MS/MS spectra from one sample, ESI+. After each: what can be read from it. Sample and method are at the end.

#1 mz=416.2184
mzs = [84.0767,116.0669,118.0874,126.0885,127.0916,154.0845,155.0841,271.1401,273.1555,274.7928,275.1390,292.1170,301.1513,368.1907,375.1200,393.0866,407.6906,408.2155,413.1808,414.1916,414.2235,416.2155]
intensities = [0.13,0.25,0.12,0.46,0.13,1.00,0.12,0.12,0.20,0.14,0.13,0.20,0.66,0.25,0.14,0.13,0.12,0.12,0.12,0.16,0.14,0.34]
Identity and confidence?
The ion is C22H30N3O5+. A better scan would help confirm this. RT 3.8 min.

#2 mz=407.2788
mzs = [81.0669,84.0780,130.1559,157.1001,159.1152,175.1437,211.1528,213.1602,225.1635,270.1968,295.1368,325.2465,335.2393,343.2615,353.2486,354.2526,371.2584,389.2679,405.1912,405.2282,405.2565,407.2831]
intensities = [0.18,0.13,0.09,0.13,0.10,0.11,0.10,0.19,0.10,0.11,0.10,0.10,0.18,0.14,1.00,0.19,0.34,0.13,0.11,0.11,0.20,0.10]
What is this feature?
The ion is C24H39O5+. RT 3.8 min.

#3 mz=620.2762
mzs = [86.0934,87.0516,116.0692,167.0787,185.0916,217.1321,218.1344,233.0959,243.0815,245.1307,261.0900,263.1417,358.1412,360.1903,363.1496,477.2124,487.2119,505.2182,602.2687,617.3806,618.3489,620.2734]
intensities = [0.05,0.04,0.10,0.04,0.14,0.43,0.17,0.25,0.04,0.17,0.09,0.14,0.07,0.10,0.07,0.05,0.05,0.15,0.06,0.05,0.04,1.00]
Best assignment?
Ion formula probably C26H46N5O8S2+. RT 3.8 min.
Peak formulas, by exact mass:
  m/z 620.2734 C26H46N5O8S2+ precursor
  m/z 487.2119 C19H39N2O8S2+
  m/z 477.2124 C23H33N4O5S+
  m/z 358.1412 C15H24N3O5S+
  m/z 263.1417 C19H19O+
  m/z 261.0900 C18H13O2+
  m/z 233.0959 C12H15N3S+•
  m/z 217.1321 C13H17N2O+
  m/z 116.0692 C5H10NO2+
Possible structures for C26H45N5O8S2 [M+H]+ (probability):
  CCC(C)C(NC(=O)C(CCSC)NC(=O)C1CCCN1C(=O)C(CCSC)NC(=O)C(N)CCC(=O)O)C(=O)O: 14%
  CCC(C)C(NC(=O)C(N)CCSC)C(=O)NC(CCC(=O)O)C(=O)NC(CCSC)C(=O)N1CCCC1C(=O)O (in silico): 7%
  none of these: 79%

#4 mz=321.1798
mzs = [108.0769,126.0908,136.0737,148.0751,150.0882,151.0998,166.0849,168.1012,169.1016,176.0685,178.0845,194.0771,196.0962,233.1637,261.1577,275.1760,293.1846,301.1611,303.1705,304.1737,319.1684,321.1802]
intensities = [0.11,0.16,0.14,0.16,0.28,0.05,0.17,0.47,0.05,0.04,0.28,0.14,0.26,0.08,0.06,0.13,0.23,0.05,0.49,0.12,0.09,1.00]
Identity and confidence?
C17H25N2O4+; most likely C17H24N2O4 as [M+H]+. No structure assigned. RT 3.8 min.
Peak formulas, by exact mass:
  m/z 321.1802 C17H25N2O4+ precursor
  m/z 293.1846 C16H25N2O3+
  m/z 261.1577 C15H21N2O2+
  m/z 233.1637 C14H21N2O+
  m/z 196.0962 C10H14NO3+
  m/z 178.0845 C10H12NO2+
  m/z 176.0685 C10H10NO2+
  m/z 168.1012 C9H14NO2+
  m/z 166.0849 C9H12NO2+
  m/z 148.0751 C9H10NO+
  m/z 136.0737 C8H10NO+
  m/z 126.0908 C7H12NO+

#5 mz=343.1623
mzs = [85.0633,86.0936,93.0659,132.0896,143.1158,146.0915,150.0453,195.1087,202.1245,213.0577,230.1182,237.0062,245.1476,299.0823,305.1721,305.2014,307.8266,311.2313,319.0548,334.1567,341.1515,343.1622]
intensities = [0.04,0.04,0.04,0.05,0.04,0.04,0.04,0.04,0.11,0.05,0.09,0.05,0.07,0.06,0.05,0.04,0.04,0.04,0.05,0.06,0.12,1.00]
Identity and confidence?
The ion is C17H24N2NaO4+. This ion alone may not settle the call. RT 3.8 min.

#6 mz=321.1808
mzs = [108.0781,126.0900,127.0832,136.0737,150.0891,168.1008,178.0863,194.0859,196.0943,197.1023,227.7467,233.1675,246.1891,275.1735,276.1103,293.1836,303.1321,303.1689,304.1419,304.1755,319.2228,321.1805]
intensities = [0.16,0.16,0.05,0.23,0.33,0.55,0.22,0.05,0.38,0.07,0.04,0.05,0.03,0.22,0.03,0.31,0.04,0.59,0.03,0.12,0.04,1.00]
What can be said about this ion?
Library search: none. No confident formula. Precursor loses H2O to 303.1689, CO to 293.1836, CH2O2 to 275.1735. RT 3.8 min.

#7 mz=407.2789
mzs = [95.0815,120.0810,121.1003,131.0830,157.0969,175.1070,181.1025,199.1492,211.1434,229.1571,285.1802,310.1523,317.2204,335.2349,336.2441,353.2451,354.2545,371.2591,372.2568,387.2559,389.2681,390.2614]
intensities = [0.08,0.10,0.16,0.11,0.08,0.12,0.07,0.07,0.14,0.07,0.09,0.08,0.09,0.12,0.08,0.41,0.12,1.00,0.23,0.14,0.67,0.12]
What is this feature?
C24H39O5+; most likely C24H38O5 as [M+H]+. No structure assigned. RT 3.9 min.

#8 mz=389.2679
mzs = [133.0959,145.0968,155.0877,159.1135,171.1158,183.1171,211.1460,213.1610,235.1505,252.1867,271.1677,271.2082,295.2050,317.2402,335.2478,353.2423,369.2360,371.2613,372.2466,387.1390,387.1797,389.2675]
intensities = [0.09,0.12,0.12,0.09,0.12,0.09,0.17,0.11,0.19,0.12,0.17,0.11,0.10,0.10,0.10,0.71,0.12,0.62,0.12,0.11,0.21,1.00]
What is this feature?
The ion is C24H37O4+. RT 3.9 min.

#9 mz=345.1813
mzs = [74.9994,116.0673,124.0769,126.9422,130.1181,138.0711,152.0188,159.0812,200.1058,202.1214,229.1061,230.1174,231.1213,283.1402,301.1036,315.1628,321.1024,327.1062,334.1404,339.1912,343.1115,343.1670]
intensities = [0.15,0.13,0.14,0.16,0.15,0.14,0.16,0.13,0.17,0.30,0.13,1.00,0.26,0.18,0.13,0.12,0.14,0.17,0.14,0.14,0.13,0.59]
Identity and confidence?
Ion formula probably C19H25N2O4+. A better scan would help confirm this. RT 3.9 min.

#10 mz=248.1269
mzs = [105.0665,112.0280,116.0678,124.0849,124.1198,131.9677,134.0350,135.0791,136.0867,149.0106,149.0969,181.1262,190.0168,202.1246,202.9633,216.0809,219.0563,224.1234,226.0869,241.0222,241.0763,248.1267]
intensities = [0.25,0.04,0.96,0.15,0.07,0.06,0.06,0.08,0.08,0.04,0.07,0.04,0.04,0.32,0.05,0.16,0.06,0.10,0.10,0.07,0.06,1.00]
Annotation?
The ion is C14H18NO3+. A better scan would help confirm this. Some main peaks are unassigned, so the spectrum may be mixed. RT 3.9 min.

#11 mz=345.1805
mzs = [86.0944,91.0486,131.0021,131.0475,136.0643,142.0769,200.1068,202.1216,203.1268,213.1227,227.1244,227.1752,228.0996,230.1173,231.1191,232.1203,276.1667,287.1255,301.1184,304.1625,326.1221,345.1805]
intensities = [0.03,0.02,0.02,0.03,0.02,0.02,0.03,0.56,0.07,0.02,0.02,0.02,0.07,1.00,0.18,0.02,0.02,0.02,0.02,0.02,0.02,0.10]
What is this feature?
Ion formula probably C19H25N2O4+. A better scan would help confirm this. RT 3.9 min.

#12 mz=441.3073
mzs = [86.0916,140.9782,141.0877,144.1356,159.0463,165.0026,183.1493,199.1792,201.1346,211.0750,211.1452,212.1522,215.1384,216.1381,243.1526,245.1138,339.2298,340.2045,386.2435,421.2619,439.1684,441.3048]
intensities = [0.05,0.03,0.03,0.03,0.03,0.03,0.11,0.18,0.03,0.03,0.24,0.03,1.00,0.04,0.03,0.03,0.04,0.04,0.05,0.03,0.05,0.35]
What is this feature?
The ion is C22H41N4O5+. A better scan would help confirm this. RT 3.9 min.

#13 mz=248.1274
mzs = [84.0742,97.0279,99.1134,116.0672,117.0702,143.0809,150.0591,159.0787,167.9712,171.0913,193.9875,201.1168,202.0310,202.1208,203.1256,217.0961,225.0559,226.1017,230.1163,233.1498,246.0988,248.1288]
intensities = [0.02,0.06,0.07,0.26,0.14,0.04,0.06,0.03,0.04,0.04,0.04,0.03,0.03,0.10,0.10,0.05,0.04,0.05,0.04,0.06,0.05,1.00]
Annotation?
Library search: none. No confident formula. Precursor loses H2O to 230.1163, CH2O2 to 202.1208. Fragments with one fitting formula: 97.0279 C5H5O2+. RT 3.9 min.

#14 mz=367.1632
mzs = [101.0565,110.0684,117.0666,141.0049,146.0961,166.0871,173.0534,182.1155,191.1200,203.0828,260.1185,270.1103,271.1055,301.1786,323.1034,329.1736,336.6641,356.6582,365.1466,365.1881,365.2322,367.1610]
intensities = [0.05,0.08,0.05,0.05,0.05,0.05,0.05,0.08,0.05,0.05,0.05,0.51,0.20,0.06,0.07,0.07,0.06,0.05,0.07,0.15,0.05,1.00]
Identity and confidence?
Ion formula probably C19H24N2NaO4+. A better scan would help confirm this. RT 3.9 min.
Peak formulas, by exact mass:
  m/z 367.1610 C19H24N2NaO4+ precursor
  m/z 271.1055 C15H15N2O3+
  m/z 270.1103 C16H16NO3+
  m/z 182.1155 C10H16NO2+
  m/z 173.0534 C6H9N2O4+
  m/z 146.0961 C10H12N+

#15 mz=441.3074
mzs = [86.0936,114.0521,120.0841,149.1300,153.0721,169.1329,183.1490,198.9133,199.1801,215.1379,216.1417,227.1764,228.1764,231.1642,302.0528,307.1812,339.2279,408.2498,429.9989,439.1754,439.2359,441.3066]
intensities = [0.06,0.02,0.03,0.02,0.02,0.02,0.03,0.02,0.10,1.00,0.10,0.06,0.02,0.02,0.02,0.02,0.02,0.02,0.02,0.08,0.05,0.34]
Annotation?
C22H41N4O5+; most likely C22H40N4O5 as [M+H]+. No structure assigned. A better scan would help confirm this. RT 4.0 min.
Peak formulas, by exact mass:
  m/z 441.3066 C22H41N4O5+ precursor
  m/z 215.1379 C10H19N2O3+
Possible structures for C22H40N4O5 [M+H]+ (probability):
  CCC(C)C(NC(=O)C(N)CC(C)C)C(=O)N1CCCC1C(=O)NC(C(=O)O)C(C)C (in silico): 4%
  CC(C)CC(N)C(=O)NC(CC(C)C)C(=O)N1CCCC1C(=O)NC(C(=O)O)C(C)C (in silico): 4%
  CCC(C)C(N)C(=O)NC(C(=O)N1CCCC1C(=O)NC(C(=O)O)C(C)C)C(C)CC (in silico): 3%
  none of these: 89%

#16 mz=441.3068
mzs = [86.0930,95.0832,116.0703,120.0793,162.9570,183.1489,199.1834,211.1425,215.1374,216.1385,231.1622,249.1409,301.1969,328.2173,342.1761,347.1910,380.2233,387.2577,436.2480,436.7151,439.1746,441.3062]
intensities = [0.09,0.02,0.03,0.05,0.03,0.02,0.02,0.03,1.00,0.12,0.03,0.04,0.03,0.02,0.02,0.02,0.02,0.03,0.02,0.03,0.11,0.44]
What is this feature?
C22H41N4O5+; most likely C22H40N4O5 as [M+H]+. No structure assigned. A better scan would help confirm this. RT 4.0 min.
Peak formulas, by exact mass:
  m/z 441.3062 C22H41N4O5+ precursor
  m/z 215.1374 C10H19N2O3+
  m/z 120.0793 C8H10N+
Possible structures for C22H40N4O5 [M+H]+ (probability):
  CCC(C)C(NC(=O)C(N)CC(C)C)C(=O)N1CCCC1C(=O)NC(C(=O)O)C(C)C (in silico): 4%
  CC(C)CC(N)C(=O)NC(CC(C)C)C(=O)N1CCCC1C(=O)NC(C(=O)O)C(C)C (in silico): 4%
  CCC(C)C(N)C(=O)NC(C(=O)N1CCCC1C(=O)NC(C(=O)O)C(C)C)C(C)CC (in silico): 3%
  none of these: 89%

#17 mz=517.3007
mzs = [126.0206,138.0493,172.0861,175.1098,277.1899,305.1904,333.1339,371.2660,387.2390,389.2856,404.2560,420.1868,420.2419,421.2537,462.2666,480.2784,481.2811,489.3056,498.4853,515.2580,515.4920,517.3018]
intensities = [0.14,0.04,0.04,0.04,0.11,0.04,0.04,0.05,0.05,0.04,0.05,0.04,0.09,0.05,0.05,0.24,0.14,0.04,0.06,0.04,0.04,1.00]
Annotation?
Ion formula probably C26H46NO7S+. What was isolated is the M+1 isotope of that ion. RT 4.0 min.

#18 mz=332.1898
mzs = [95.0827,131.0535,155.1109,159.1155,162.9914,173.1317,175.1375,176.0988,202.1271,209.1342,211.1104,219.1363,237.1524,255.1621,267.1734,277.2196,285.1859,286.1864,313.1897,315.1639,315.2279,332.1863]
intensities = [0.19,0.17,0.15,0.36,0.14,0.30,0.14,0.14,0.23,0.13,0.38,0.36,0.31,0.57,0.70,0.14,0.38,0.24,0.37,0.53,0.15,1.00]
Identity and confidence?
Ion formula probably C16H30NO4S+. A better scan would help confirm this. RT 4.0 min.

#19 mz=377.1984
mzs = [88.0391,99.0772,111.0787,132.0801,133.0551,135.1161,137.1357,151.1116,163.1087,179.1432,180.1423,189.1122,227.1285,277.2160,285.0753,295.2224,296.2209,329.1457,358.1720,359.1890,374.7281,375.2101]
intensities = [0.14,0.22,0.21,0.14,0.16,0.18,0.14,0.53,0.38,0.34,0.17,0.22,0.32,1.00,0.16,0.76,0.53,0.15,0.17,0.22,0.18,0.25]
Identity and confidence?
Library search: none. No confident formula. Fragments with one fitting formula: 135.1161 C10H15+, 132.0801 C9H10N+, 88.0391 C3H6NO2+. RT 4.1 min.

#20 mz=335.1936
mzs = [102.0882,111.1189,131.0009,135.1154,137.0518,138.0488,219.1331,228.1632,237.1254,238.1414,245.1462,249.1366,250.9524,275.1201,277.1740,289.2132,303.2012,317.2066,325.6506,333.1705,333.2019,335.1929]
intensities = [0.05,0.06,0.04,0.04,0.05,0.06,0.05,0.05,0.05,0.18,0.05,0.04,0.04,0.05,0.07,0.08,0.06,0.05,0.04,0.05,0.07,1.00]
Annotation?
C16H28N2NaO4+; most likely C16H28N2O4 as [M+Na]+. No structure assigned. RT 4.1 min.

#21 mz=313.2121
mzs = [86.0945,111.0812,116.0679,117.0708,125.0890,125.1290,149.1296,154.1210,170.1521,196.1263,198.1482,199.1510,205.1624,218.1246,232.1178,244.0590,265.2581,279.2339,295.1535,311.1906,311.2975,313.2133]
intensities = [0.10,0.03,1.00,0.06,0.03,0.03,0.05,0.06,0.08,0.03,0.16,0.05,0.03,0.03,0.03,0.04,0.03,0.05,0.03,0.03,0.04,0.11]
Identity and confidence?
Ion formula probably C16H29N2O4+. Some main peaks are unassigned, so the spectrum may be mixed. RT 4.2 min.

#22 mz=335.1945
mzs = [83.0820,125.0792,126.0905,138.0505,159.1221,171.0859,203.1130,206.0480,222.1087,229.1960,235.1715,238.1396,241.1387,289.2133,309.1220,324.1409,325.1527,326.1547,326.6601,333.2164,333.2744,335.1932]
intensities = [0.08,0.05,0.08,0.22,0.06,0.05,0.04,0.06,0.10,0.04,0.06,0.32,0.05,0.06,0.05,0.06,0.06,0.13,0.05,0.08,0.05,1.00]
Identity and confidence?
Ion formula probably C16H28N2NaO4+. A better scan would help confirm this. RT 4.2 min.

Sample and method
Organism: Mus musculus
MS platform: maXis
Sample: antibiotics: none; method: reverse phase C18, ESI positive, maXis Impact HD; material: feces; extract: ethanol-water (9:1); strain: C57Bl/6; genotype: Iga knockout; treatment: high-fat diet; time: 11 months; health: NASH, HCC, no IgA
Data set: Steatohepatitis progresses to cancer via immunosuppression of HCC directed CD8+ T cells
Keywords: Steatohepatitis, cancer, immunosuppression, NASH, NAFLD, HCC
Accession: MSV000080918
